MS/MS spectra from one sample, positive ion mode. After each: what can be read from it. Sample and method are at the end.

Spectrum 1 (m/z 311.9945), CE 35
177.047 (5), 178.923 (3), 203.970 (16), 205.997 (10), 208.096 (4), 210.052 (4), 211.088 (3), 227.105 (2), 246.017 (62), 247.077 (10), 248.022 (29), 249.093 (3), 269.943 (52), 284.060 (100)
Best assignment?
Likely inorganic or metal-containing ion. This scan alone may not settle the call. Estimated probability 0.78. Observed at 4.6 min.

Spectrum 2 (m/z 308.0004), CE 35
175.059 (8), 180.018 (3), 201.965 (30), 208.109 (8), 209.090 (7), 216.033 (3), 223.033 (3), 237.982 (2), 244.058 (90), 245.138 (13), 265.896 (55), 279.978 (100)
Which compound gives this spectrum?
Likely inorganic or metal-containing ion. This scan alone may not settle the call. Estimated probability 0.78. Observed at 4.7 min.

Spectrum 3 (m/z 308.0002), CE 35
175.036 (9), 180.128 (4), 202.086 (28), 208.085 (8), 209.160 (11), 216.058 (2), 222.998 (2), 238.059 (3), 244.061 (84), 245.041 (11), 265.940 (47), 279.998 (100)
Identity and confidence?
Likely inorganic or metal-containing ion. This scan alone may not settle the call. Estimated probability 0.78. Observed at 4.7 min.

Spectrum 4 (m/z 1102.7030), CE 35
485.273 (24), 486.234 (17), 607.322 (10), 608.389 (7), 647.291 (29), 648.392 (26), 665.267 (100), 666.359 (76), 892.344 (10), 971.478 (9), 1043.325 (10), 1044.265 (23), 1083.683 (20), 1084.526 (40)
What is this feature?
Tentatively Aureobasidin A, CCC(C)C1NC(=O)C2CCCN2C(=O)C(Cc2ccccc2)N(C)C(=O)C(Cc2ccccc2)NC(=O)C(C(C)C)N(C)C(=O)C(C(C)CC)OC(=O)C(C(C)(C)O)N(C)C(=O)C(CC(C)C)NC(=O)C(C(C)C)N(C)C1=O or a related isomer (C60H92N8O11, [M+H]+). What was isolated is the M+1 isotope of that ion. Estimated probability 0.52. Observed at 4.6 min.

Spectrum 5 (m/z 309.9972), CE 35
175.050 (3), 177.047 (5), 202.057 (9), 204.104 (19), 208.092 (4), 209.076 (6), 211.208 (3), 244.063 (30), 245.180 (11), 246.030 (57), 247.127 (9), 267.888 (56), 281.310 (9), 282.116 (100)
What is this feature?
Likely inorganic or metal-containing ion. This scan alone may not settle the call. Estimated probability 0.78. Observed at 4.7 min.

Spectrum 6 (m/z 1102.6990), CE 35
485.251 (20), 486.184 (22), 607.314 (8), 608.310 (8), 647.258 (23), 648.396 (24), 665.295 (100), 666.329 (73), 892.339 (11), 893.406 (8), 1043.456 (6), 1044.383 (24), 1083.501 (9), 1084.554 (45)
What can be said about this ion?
Tentatively Aureobasidin A, CCC(C)C1NC(=O)C2CCCN2C(=O)C(Cc2ccccc2)N(C)C(=O)C(Cc2ccccc2)NC(=O)C(C(C)C)N(C)C(=O)C(C(C)CC)OC(=O)C(C(C)(C)O)N(C)C(=O)C(CC(C)C)NC(=O)C(C(C)C)N(C)C1=O or a related isomer (C60H92N8O11, [M+H]+). What was isolated is the M+1 isotope of that ion. Estimated probability 0.52. Observed at 4.7 min.

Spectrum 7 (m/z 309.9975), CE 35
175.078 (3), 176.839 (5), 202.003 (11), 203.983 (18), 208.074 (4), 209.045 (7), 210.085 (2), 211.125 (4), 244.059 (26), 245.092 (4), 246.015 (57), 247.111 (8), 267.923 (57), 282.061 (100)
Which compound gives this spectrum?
Likely inorganic or metal-containing ion. This scan alone may not settle the call. Estimated probability 0.78. Observed at 4.6 min.

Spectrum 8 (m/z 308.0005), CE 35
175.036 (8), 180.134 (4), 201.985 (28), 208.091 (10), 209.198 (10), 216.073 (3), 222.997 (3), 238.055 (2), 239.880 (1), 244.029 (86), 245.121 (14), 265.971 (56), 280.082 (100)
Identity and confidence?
Likely inorganic or metal-containing ion. This scan alone may not settle the call. Estimated probability 0.78. Observed at 4.6 min.

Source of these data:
Source given for the study: Brassica oleracea var. capitata
Acquired on: LTQ-FT (Thermo Fisher Scientific)
Sample: tissue: leaf; organism: Brassica oleracea var. capitata; cultivar: K7-705
Dataset: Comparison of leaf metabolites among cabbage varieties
